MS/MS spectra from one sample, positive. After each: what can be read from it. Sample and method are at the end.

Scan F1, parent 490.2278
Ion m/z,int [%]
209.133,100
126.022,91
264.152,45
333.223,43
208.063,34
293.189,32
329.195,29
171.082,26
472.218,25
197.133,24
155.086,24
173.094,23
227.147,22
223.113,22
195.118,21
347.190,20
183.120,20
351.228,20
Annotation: Losses from the precursor: H2O to 472.218. By mass alone: 155.086 C12H11+. Eluted at 240 s.

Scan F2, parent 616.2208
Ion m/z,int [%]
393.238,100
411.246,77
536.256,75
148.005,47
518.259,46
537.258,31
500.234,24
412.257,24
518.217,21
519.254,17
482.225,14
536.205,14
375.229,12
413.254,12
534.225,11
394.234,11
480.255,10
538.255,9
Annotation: Ion C26H43NNaO10S2+, likely [M+Na]+ of C26H43NO10S2; structure open. Likely class: Steroids and steroid derivatives. Another ion of the same compound would help confirm this. Confidence 0.80. Eluted at 227 s.
Annotated peaks: m/z 519.254 C26H40NaO9+ (H3NOS2 lost); m/z 518.259 C26H41NNaO6S+ (H2O4S lost); m/z 412.257 C18H38NO9+

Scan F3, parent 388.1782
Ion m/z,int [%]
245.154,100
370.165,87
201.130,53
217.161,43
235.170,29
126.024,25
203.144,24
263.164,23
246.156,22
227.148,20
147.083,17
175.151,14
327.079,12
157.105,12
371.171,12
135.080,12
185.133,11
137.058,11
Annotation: Ion C18H30NO6S+, likely [M+H]+ of C18H29NO6S; structure open. Confidence 0.78. Eluted at 228 s.
Annotated peaks: m/z 263.164 C16H23O3+; m/z 245.154 C16H21O2+; m/z 235.170 C15H23O2+; m/z 227.148 C13H23OS+; m/z 203.144 C14H19O+; m/z 185.133 C14H17+; m/z 175.151 C10H23S+; m/z 157.105 C9H17S+; m/z 147.083 C7H15OS+; m/z 135.080 C9H11O+; m/z 126.024 C2H8NO3S+

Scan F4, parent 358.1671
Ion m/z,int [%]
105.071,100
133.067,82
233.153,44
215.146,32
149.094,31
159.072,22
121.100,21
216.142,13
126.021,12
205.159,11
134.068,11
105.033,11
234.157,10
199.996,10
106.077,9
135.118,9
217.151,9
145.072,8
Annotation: Best ion formula, uncertain: C17H28NO5S+. Confidence 0.52. Eluted at 225 s.
Annotated peaks: m/z 233.153 C15H21O2+; m/z 216.142 C11H22NOS+; m/z 215.146 C12H23OS+; m/z 205.159 C14H21O+; m/z 135.118 C10H15+; m/z 133.067 C6H13OS+; m/z 126.021 C2H8NO3S+; m/z 121.100 C9H13+; m/z 105.071 C8H9+; m/z 105.033 C7H5O+

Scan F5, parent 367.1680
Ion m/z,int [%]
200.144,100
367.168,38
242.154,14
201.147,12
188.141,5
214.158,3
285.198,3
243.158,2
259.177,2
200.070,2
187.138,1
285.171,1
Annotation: Candidate ion formulas, none certain: C18H27N2O4S+ (100% of fragment height). Eluted at 182 s.

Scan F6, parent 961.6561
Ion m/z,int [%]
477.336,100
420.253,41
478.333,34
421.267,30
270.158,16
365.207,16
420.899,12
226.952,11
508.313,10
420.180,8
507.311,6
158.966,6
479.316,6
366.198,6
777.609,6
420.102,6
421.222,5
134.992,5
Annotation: Best ion formula, uncertain: C48H99O14P2+. Another ion of the same compound would help confirm this. Confidence 0.61. Eluted at 484 s.
Annotated peaks: m/z 365.207 C17H34O6P+; m/z 134.992 C3H3O6+

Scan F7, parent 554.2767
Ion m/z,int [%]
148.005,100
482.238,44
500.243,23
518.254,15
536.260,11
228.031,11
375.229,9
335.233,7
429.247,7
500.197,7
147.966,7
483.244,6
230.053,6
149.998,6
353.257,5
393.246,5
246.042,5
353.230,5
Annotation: Ion C26H45NNaO8S+, likely [M+Na]+ of C26H45NO8S; structure open. Likely class: Steroids and steroid derivatives. Confidence 0.73. Eluted at 178 s.
Annotated peaks: m/z 149.998 C5H5NNaOS+

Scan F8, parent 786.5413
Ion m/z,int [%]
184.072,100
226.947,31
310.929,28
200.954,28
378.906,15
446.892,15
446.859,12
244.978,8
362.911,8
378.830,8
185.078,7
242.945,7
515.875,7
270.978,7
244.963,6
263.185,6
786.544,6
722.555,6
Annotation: Best ion formula, uncertain: C46H77NO7P+. Another ion of the same compound would help confirm this. Much of the strong signal is not assigned to this ion. Eluted at 519 s.

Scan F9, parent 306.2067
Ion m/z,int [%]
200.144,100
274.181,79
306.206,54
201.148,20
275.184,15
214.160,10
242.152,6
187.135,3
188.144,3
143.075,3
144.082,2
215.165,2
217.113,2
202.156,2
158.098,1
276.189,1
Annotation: Best ion formula, uncertain: C18H28NO3+. Confidence 0.76. Eluted at 247 s.
Annotated peaks: m/z 306.206 precursor; m/z 274.181 C17H24NO2+ (CH4O lost); m/z 214.160 C15H20N+ (C3H8O3 lost); m/z 200.144 C14H18N+

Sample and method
Source given for the study: animalia
Mass spectrometer: maXis
Preparation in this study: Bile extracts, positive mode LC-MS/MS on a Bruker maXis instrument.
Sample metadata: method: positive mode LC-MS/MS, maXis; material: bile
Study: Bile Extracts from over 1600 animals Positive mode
